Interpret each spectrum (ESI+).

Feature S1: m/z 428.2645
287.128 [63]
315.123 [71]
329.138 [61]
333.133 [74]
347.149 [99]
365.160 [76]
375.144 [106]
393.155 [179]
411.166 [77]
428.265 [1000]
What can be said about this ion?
Best ion formula, uncertain: C22H38NO7+. This spectrum alone may not be enough to confirm it. Elutes at 5.3 min.

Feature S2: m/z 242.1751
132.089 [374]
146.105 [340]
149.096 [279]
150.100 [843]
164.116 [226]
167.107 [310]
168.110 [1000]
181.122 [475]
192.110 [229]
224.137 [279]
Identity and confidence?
Composition C13H24NO3+; not identified further. This scan alone may not settle the call. Much of the strong signal is not assigned to this ion. Elutes at 6.7 min.

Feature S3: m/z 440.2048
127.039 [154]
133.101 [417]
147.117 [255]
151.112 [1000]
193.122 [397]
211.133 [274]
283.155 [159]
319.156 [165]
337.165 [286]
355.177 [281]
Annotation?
Low-mass fragments fit 151.112 C10H15O+, 147.117 C11H15+, 127.039 C6H7O3+. No confident formula. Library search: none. Elutes at 7.1 min.

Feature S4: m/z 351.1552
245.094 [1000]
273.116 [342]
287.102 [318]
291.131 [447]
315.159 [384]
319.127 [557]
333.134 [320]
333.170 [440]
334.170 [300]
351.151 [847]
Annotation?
No confident formula. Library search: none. Elutes at 6.0 min.

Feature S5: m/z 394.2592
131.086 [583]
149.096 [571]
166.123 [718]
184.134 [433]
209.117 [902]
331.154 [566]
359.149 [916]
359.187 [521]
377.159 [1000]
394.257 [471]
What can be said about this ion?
Main product ions: 209.117 C12H17O3+, 166.123 C10H16NO+. Best ion formula, uncertain: C22H36NO5+. Elutes at 6.7 min.

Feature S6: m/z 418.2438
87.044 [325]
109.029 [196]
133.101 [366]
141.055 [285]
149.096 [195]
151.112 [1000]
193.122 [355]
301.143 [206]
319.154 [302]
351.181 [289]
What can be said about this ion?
Fragment formulas: 351.181 C19H27O6+, 319.154 C18H23O5+, 193.122 C12H17O2+, 151.112 C10H15O+, 141.055 C7H9O3+, 87.044 C4H7O2+. Best ion formula, uncertain: C20H36NO8+. Elutes at 6.7 min.

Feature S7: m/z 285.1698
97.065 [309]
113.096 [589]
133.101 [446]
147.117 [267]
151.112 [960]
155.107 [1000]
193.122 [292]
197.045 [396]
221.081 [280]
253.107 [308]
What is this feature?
C15H25O5+; most likely C15H24O5 as [M+H]+. No structure assigned. Elutes at 6.2 min.

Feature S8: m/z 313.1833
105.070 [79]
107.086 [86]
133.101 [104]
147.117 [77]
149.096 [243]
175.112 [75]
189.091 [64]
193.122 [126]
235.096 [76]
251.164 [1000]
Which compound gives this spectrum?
Formula candidates: C17H29O3S+ (76% of fragment height). If C17H29O3S+: peaks explained: 251.164 C15H23O3+, 193.122 C12H17O2+, 175.112 C12H15O+, 147.117 C11H15+, 107.086 C8H11+, 105.070 C8H9+. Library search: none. Elutes at 5.4 min.

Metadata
Source given for the study: Ocean Environmental Samples
Acquired on: Q Exactive
Sample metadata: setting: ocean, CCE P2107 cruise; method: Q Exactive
Project: 220420 CCEP2107JA EnvMetabOrbi
Accession: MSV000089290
